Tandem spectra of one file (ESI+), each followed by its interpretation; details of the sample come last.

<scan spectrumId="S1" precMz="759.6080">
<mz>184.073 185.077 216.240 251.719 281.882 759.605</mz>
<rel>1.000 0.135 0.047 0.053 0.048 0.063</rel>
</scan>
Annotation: Ion formula probably C43H85NO7P+.

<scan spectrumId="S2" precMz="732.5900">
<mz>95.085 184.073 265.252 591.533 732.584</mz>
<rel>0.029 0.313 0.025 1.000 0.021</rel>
<ann>"" "C5H15NO4P+" "" "C38H71O4+" "C41H83NO7P+ precursor"</ann>
</scan>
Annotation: Likely formula C41H82NO7P ([M+H]+, ion C41H83NO7P+). Confidence 0.77.

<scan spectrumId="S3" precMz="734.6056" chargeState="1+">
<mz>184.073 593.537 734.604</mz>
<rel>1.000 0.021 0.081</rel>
<ann>"C5H15NO4P+" "" "C41H85NO7P+ precursor"</ann>
</scan>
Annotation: Likely the lipid PC O-33:0 (C41H84NO7P, [M+H]+). Confidence 0.72.

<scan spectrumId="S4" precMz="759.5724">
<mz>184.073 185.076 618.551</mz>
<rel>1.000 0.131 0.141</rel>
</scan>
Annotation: Ion formula C42H81NO8P+; adduct and structure open. Likely class: Glycerophospholipids. The selected precursor is its M+1 isotope peak. Confidence 0.98.

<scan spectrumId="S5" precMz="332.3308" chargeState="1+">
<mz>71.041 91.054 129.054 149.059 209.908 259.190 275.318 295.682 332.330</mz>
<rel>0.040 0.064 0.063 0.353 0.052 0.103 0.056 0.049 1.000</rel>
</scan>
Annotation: Ion formula probably C23H42N+.

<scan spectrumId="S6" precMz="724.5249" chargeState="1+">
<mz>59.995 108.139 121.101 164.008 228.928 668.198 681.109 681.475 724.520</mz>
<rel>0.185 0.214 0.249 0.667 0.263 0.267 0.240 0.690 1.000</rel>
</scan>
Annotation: Ion formula probably C39H76NNaO7P+.

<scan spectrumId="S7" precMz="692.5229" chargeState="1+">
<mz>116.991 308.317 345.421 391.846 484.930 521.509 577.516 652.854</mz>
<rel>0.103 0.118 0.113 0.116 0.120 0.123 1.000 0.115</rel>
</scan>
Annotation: Ion formula probably C37H75NO8P+. Likely class: Glycerophospholipids. Confidence 0.84.

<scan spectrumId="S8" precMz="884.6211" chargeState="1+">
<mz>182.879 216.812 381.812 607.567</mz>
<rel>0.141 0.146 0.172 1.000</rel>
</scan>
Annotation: Ion formula probably C45H91NO13P+. Confidence 0.81.

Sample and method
Species: Homo sapiens
MS platform: Thermo Q Exactive Orbitrap
Preparation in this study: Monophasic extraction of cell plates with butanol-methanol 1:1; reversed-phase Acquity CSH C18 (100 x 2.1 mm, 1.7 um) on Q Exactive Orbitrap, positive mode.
Extract: butanol-methanol 1:1
Strain: CWR22res
Genotype: empty vector control
Material: prostate cancer cells
Sample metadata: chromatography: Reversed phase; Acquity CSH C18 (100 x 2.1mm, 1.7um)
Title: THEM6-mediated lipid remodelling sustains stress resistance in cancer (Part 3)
